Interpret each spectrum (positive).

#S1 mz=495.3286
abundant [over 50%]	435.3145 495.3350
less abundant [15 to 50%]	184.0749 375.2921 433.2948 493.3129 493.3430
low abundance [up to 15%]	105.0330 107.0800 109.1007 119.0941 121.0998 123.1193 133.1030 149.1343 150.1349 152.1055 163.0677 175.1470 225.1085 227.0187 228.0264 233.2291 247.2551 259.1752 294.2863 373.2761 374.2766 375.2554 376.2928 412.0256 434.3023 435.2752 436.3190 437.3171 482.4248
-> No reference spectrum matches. No formula scored well. By mass alone: 149.1343 C11H17+, 107.0800 C3H11N2O2+. Retention 11.7 min.

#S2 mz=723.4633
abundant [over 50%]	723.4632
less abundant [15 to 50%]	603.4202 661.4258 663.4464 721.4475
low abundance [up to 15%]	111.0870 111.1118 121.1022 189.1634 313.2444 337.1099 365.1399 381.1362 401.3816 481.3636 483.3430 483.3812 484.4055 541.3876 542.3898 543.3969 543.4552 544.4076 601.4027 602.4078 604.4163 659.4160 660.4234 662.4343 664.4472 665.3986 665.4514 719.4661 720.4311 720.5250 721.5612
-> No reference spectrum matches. Candidate ion formulas, none certain: C47H63O6+, score 0.14. Precursor loses C2H4O2 to 663.4464, C6H12O6 to 543.3969. Retention 11.9 min.

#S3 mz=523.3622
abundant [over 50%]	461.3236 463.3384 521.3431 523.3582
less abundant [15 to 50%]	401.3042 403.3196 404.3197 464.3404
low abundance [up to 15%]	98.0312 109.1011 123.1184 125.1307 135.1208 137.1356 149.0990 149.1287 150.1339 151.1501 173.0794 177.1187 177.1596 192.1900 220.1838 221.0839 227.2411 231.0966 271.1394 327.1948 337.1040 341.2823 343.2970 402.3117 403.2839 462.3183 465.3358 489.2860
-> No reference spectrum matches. No formula scored well. Precursor loses C2H4O2 to 463.3384. By mass alone: 125.1307 C9H17+, 123.1184 C9H15+. Retention 11.9 min.

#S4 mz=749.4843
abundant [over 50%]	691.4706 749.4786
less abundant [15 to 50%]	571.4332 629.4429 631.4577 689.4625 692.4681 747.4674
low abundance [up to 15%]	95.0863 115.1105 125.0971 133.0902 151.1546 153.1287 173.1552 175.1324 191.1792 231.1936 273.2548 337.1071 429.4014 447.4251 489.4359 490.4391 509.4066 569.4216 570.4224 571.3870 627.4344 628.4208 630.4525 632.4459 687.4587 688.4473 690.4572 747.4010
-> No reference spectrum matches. No formula scored well. Precursor loses C2H4O2 to 689.4625, C6H12O6 to 569.4216. By mass alone: 95.0863 C7H11+. Retention 12.2 min.

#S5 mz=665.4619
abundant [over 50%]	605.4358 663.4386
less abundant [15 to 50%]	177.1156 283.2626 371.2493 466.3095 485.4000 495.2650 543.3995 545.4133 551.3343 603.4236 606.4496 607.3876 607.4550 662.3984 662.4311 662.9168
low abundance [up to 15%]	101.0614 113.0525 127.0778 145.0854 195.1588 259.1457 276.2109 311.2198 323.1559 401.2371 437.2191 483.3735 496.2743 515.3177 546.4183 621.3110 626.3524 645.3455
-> Tentative composition C42H64O4P+. The selected precursor is its M+2 isotope peak. Retention 12.8 min.

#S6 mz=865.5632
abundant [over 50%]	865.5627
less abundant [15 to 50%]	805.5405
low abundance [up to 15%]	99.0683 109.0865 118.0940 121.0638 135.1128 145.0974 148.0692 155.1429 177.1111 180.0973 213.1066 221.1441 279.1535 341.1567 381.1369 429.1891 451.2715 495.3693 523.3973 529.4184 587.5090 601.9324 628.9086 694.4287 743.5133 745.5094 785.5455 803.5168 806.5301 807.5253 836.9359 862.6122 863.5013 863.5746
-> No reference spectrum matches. No formula scored well. Precursor loses C2H4O2 to 805.5405. Retention 12.8 min.

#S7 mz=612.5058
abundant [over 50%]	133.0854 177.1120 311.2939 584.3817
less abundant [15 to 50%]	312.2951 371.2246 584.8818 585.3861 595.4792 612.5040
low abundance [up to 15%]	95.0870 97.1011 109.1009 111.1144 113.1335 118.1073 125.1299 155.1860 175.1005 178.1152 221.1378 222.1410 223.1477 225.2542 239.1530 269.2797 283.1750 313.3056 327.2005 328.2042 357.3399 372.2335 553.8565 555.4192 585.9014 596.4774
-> [M+NH4]+ of C32H66O9; a weak lead is CCCCCCCCCCCCCCCCOCCOCCOCCOCCOCCOCCOCCOCCO or something close to it. Class: Organooxygen compounds. Retention 13.3 min.
Candidates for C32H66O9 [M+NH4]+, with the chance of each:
CCCCCCCCCCCCCCCCOCCOCCOCCOCCOCCOCCOCCOCCO, p=0.20
none of these, p=0.80
Assigned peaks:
m/z 97.1011 C7H13+
m/z 109.1009 C8H13+
m/z 113.1335 C8H17+
m/z 223.1477 C17H19+
m/z 283.1750 C12H27O7+
m/z 311.2939 C20H39O2+
m/z 371.2246 C16H35O9+
m/z 595.4792 C32H67O9+ (loss of NH3)
m/z 596.4774 C31H66NO9+ (loss of CH4)
m/z 612.5040 precursor

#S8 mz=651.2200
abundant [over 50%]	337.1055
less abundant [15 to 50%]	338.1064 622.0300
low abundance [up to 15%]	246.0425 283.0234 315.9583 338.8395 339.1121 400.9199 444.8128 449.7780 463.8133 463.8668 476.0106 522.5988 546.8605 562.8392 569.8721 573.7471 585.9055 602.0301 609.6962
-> The ion is C36H36NaO10+. A better scan would help confirm this. Retention 15.8 min.

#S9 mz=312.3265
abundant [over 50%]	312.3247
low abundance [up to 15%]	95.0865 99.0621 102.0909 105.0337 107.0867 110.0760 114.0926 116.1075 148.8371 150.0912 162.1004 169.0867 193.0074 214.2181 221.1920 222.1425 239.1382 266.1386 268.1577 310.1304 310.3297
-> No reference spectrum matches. No formula scored well. By mass alone: 107.0867 C8H11+, 95.0865 C7H11+. Retention 19.9 min.

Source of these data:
Source given for the study: Colostethus panamansis
Instrument: maXis
Study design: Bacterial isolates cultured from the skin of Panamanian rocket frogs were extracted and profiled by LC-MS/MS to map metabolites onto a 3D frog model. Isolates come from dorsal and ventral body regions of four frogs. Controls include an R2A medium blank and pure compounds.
Medium: R2A broth
Extract: ethyl acetate
Setting: dorsal skin
Dataset: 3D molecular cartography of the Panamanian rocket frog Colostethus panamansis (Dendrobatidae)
